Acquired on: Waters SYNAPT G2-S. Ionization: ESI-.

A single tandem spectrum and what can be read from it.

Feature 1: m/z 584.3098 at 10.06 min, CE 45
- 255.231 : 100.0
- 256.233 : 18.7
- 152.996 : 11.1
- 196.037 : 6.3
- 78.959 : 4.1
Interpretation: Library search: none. Formula candidates: C26H52NO9P2- (score 0.25, explains 100%).
